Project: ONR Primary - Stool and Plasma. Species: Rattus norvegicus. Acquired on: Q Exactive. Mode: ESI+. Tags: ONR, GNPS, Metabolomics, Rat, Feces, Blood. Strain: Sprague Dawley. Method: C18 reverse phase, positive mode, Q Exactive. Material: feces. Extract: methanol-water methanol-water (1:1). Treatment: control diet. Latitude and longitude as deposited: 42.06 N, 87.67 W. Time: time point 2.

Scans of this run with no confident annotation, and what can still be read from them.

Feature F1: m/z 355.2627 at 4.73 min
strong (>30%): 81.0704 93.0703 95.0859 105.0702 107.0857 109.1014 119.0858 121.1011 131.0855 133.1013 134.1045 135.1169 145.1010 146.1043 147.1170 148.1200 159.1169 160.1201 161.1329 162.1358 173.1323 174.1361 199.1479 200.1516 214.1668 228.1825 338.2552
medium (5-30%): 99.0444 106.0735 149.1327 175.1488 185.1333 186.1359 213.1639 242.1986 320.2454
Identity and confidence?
Best ion formula, uncertain: C24H35O2+. Confidence 0.58.
Peak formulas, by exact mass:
- m/z 81.0704 C6H9+
- m/z 93.0703 C7H9+
- m/z 95.0859 C7H11+
- m/z 99.0444 C5H7O2+
- m/z 105.0702 C8H9+
- m/z 107.0857 C8H11+
- m/z 109.1014 C8H13+
- m/z 119.0858 C9H11+
- m/z 121.1011 C9H13+
- m/z 131.0855 C10H11+
- m/z 133.1013 C10H13+
- m/z 135.1169 C10H15+
- m/z 145.1010 C11H13+
- m/z 147.1170 C11H15+
- m/z 149.1327 C11H17+
- m/z 159.1169 C12H15+
- m/z 161.1329 C12H17+
- m/z 173.1323 C13H17+
- m/z 175.1488 C13H19+
- m/z 185.1333 C14H17+
- m/z 199.1479 C15H19+
- m/z 213.1639 C16H21+

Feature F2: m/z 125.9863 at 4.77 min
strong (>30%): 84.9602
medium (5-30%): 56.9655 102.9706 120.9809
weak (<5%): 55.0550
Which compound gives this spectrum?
Reads as calcium adduct ion (CaC3H4NO2+). Confidence 0.65.

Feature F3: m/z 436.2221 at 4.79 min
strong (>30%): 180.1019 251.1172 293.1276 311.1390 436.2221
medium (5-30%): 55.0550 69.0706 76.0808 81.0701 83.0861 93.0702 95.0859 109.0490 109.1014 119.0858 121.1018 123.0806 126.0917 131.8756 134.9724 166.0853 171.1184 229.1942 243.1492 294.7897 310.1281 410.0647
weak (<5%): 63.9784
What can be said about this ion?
Fragments with one fitting formula: 126.0917 C7H12NO+, 123.0806 C8H11O+, 119.0858 C9H11+, 109.1014 C8H13+, 95.0859 C7H11+, 93.0702 C7H9+, 83.0861 C6H11+, 81.0701 C6H9+. Formula: undetermined. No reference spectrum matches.

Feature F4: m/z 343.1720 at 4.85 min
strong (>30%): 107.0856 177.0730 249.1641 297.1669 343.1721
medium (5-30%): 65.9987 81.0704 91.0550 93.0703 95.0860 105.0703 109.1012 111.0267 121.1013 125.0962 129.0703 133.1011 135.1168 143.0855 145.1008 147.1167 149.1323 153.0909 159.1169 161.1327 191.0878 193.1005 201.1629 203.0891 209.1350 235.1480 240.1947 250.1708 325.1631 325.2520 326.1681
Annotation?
Best ion formula, uncertain: C21H27O2S+. Confidence 0.58.
Peak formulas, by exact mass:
- m/z 81.0704 C6H9+
- m/z 91.0550 C7H7+
- m/z 93.0703 C7H9+
- m/z 95.0860 C7H11+
- m/z 105.0703 C8H9+
- m/z 107.0856 C8H11+
- m/z 109.1012 C8H13+
- m/z 111.0267 C6H7S+
- m/z 121.1013 C9H13+
- m/z 125.0962 C8H13O+
- m/z 129.0703 C10H9+
- m/z 133.1011 C10H13+
- m/z 135.1168 C10H15+
- m/z 143.0855 C11H11+
- m/z 145.1008 C11H13+
- m/z 147.1167 C11H15+
- m/z 149.1323 C11H17+
- m/z 153.0909 C9H13O2+
- m/z 159.1169 C12H15+
- m/z 161.1327 C12H17+
- m/z 177.0730 C11H13S+
- m/z 193.1005 C15H13+
- m/z 201.1629 C15H21+
- m/z 203.0891 C13H15S+
- m/z 209.1350 C13H21S+
- m/z 235.1480 C18H19+
- m/z 249.1641 C19H21+
- m/z 250.1708 C19H22+•
- m/z 297.1669 C20H25S+
- m/z 325.1631 C21H25OS+
- m/z 343.1721 C21H27O2S+ precursor

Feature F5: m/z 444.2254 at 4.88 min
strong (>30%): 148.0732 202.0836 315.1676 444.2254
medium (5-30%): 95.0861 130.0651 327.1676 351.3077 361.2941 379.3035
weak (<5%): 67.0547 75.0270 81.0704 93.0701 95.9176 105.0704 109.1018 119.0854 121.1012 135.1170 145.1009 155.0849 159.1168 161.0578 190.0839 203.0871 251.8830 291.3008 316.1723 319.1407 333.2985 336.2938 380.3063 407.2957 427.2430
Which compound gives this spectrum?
Best ion formula, uncertain: C25H31N3NaO3+. Confidence 0.89.
Peak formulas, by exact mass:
- m/z 81.0704 C6H9+
- m/z 95.0861 C7H11+
- m/z 130.0651 C9H8N+
- m/z 148.0732 C7H11NNaO+
- m/z 190.0839 C9H13NNaO2+
- m/z 202.0836 C10H13NNaO2+
- m/z 315.1676 C16H24N2NaO3+
- m/z 327.1676 C17H24N2NaO3+
- m/z 444.2254 C25H31N3NaO3+ precursor

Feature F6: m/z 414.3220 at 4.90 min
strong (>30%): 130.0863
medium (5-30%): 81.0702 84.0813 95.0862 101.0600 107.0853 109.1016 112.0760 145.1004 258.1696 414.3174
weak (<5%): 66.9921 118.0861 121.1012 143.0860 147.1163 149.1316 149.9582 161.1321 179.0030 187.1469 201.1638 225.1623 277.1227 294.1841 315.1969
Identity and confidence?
Best ion formula, uncertain: C23H44NO5+. This scan alone may not settle the call. Confidence 0.80.
Peak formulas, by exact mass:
- m/z 81.0702 C6H9+
- m/z 84.0813 C5H10N+
- m/z 95.0862 C7H11+
- m/z 101.0600 C5H9O2+
- m/z 107.0853 C8H11+
- m/z 109.1016 C8H13+
- m/z 112.0760 C6H10NO+
- m/z 118.0861 C5H12NO2+
- m/z 121.1012 C9H13+
- m/z 130.0863 C6H12NO2+
- m/z 143.0860 C11H11+
- m/z 145.1004 C11H13+
- m/z 147.1163 C11H15+
- m/z 258.1696 C13H24NO4+
- m/z 414.3174 C23H44NO5+ precursor

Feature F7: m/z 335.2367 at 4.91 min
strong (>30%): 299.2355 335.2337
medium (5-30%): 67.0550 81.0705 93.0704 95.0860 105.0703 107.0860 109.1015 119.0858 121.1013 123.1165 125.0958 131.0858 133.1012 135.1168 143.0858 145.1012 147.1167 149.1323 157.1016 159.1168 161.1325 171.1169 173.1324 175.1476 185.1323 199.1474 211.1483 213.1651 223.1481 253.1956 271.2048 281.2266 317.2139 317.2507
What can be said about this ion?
Fragments with one fitting formula: 173.1324 C13H17+, 171.1169 C13H15+, 161.1325 C12H17+, 159.1168 C12H15+, 157.1016 C12H13+, 149.1323 C11H17+, 147.1167 C11H15+, 145.1012 C11H13+, 143.0858 C11H11+, 135.1168 C10H15+, 133.1012 C10H13+, 131.0858 C10H11+, 125.0958 C8H13O+, 123.1165 C9H15+, 121.1013 C9H13+, 119.0858 C9H11+, 109.1015 C8H13+, 107.0860 C8H11+, 105.0703 C8H9+, 95.0860 C7H11+, 93.0704 C7H9+, 81.0705 C6H9+. Formula: undetermined. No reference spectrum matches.

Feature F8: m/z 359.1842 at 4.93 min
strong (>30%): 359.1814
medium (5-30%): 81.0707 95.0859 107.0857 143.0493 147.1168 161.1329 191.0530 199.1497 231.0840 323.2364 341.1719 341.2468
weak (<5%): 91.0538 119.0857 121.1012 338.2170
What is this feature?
Best ion formula, uncertain: C19H28NaO5+. This scan alone may not settle the call. Confidence 0.68.
Peak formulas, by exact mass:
- m/z 81.0707 C6H9+
- m/z 91.0538 C7H7+
- m/z 95.0859 C7H11+
- m/z 107.0857 C8H11+
- m/z 119.0857 C9H11+
- m/z 121.1012 C9H13+
- m/z 143.0493 C10H7O+
- m/z 147.1168 C11H15+
- m/z 161.1329 C12H17+
- m/z 341.1719 C19H26NaO4+
- m/z 359.1814 C19H28NaO5+ precursor

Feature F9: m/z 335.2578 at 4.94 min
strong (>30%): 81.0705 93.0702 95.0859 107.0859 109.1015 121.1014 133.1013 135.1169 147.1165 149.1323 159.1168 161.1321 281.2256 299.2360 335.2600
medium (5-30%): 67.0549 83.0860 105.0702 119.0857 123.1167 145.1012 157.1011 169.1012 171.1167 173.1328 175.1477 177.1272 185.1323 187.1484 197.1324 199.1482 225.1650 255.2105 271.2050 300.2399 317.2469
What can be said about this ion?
The ion is C21H35O3+. Likely class: Steroids and steroid derivatives. Confidence 1.00.
Peak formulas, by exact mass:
- m/z 67.0549 C5H7+
- m/z 81.0705 C6H9+
- m/z 83.0860 C6H11+
- m/z 93.0702 C7H9+
- m/z 95.0859 C7H11+
- m/z 105.0702 C8H9+
- m/z 107.0859 C8H11+
- m/z 109.1015 C8H13+
- m/z 119.0857 C9H11+
- m/z 121.1014 C9H13+
- m/z 123.1167 C9H15+
- m/z 133.1013 C10H13+
- m/z 135.1169 C10H15+
- m/z 145.1012 C11H13+
- m/z 147.1165 C11H15+
- m/z 149.1323 C11H17+
- m/z 157.1011 C12H13+
- m/z 159.1168 C12H15+
- m/z 161.1321 C12H17+
- m/z 169.1012 C13H13+
- m/z 171.1167 C13H15+
- m/z 173.1328 C13H17+
- m/z 175.1477 C13H19+
- m/z 177.1272 C12H17O+
- m/z 187.1484 C14H19+
- m/z 255.2105 C19H27+
- m/z 271.2050 C19H27O+
- m/z 281.2256 C21H29+
- m/z 317.2469 C21H33O2+
- m/z 335.2600 C21H35O3+ precursor

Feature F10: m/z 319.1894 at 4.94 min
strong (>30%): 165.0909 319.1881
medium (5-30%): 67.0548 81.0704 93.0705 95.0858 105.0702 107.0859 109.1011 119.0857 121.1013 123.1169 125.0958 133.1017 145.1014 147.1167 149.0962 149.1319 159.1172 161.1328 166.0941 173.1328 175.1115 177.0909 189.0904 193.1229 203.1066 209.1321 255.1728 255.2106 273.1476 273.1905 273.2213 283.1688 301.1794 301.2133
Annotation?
Mass differences fit H2O to 301.1794, 2 H2O to 283.1688. Tentative formulas, best first: C19H27O4+ (score 0.84, explains 81%). Under C19H27O4+: peaks explained: 301.1794 C19H25O3+, 283.1688 C19H23O2+, 209.1321 C16H17+, 203.1066 C13H15O2+, 193.1229 C12H17O2+, 189.0904 C12H13O2+, 177.0909 C11H13O2+, 175.1115 C12H15O+, 173.1328 C13H17+, 165.0909 C10H13O2+, 161.1328 C12H17+, 159.1172 C12H15+, 149.1319 C11H17+, 149.0962 C10H13O+, 147.1167 C11H15+, 145.1014 C11H13+, 133.1017 C10H13+, 125.0958 C8H13O+, 123.1169 C9H15+, 121.1013 C9H13+, 119.0857 C9H11+, 109.1011 C8H13+, 107.0859 C8H11+, 105.0702 C8H9+, 95.0858 C7H11+, 93.0705 C7H9+, 81.0704 C6H9+, 67.0548 C5H7+. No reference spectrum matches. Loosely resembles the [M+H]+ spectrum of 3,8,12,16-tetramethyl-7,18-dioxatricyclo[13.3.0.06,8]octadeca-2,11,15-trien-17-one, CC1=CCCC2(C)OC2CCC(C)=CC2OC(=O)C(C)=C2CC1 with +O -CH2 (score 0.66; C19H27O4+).

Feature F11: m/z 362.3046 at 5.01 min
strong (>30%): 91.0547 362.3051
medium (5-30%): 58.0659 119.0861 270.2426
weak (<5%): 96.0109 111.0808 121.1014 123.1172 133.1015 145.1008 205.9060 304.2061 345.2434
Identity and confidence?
[M]+ of C23H40NO2; a weak lead is C[N+](C)(CCCCCCCCCCCCCC(=O)O)Cc1ccccc1 or something close to it. Confidence 0.66.
Peak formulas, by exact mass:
- m/z 58.0659 C3H8N+
- m/z 91.0547 C7H7+
- m/z 111.0808 C7H11O+
- m/z 119.0861 C9H11+
- m/z 121.1014 C9H13+
- m/z 123.1172 C9H15+
- m/z 133.1015 C10H13+
- m/z 145.1008 C11H13+
- m/z 270.2426 C16H32NO2+
- m/z 362.3051 C23H40NO2+ precursor
Ranked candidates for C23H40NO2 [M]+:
- C[N+](C)(CCCCCCCCCCCCCC(=O)O)Cc1ccccc1, p=0.66
- not listed, p=0.34

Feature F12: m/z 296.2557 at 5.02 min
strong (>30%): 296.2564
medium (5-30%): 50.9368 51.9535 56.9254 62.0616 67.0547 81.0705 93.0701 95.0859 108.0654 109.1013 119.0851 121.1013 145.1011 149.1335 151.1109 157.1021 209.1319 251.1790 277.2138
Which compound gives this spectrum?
The ion is C16H35NNaO2+. Another ion of the same compound would help confirm this.

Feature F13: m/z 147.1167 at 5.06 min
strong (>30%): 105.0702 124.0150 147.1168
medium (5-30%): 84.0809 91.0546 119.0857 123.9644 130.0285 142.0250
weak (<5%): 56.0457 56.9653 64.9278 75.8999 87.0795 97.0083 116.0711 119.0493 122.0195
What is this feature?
Best ion formula, uncertain: C11H15+.

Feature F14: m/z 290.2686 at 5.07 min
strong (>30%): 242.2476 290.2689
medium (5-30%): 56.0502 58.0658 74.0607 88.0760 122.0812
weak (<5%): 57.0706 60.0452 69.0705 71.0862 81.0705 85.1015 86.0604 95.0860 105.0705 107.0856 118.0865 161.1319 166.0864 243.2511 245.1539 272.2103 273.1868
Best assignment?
C16H36NO3+; most likely C16H35NO3 as [M+H]+. No structure assigned. Likely class: Organonitrogen compounds. Confidence 0.89.
Peak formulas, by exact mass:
- m/z 56.0502 C3H6N+
- m/z 57.0706 C4H9+
- m/z 58.0658 C3H8N+
- m/z 71.0862 C5H11+
- m/z 74.0607 C3H8NO+
- m/z 88.0760 C4H10NO+
- m/z 105.0705 C8H9+
- m/z 118.0865 C5H12NO2+
- m/z 122.0812 C4H12NO3+
- m/z 242.2476 C15H32NO+
- m/z 290.2689 C16H36NO3+ precursor
Ranked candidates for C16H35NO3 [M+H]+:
- N,N-bis(2-hydroxyethyl)dodecan-1-amine oxide, CCCCCCCCCCCC[N+]([O-])(CCO)CCO, p=0.49
- not listed, p=0.51

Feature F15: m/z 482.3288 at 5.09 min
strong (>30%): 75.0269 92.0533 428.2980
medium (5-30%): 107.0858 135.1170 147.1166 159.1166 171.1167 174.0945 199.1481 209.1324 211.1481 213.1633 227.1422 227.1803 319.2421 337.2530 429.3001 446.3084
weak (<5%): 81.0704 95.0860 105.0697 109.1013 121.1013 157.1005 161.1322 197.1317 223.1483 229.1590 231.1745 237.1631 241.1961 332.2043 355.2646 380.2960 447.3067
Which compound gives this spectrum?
[M+H]+ of C27H47NO4S; a weak lead is CSCCNC(=O)CCC(C)C1CCC2C3C(O)CC4CC(O)CCC4(C)C3CC(O)C12C or something close to it. Likely class: Steroids and steroid derivatives. Confidence 0.52.
Peak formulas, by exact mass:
- m/z 75.0269 C3H7S+
- m/z 81.0704 C6H9+
- m/z 92.0533 C3H10NS+
- m/z 107.0858 C8H11+
- m/z 109.1013 C8H13+
- m/z 121.1013 C9H13+
- m/z 135.1170 C10H15+
- m/z 147.1166 C11H15+
- m/z 157.1005 C12H13+
- m/z 159.1166 C12H15+
- m/z 161.1322 C12H17+
- m/z 171.1167 C13H15+
- m/z 174.0945 C8H16NOS+
- m/z 199.1481 C15H19+
- m/z 209.1324 C16H17+
- m/z 211.1481 C16H19+
- m/z 213.1633 C16H21+
- m/z 223.1483 C17H19+
- m/z 227.1422 C16H19O+
- m/z 227.1803 C17H23+
- m/z 231.1745 C16H23O+
- m/z 319.2421 C24H31+
- m/z 337.2530 C24H33O+
- m/z 380.2960 C26H38NO+
- m/z 428.2980 C27H42NOS+
- m/z 446.3084 C27H44NO2S+
Ranked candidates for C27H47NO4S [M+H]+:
- CSCCNC(=O)CCC(C)C1CCC2C3C(O)CC4CC(O)CCC4(C)C3CC(O)C12C, p=0.26
- CSCCNC(=O)CCC(C)C1CCC2C3C(O)C(O)C4CC(O)CCC4(C)C3CCC12C, p=0.14
- CSCCNC(=O)CCC(C)C1C(O)CC2C3C(O)CC4CC(O)CCC4(C)C3CCC21C (in silico), p=0.03
- not listed, p=0.57
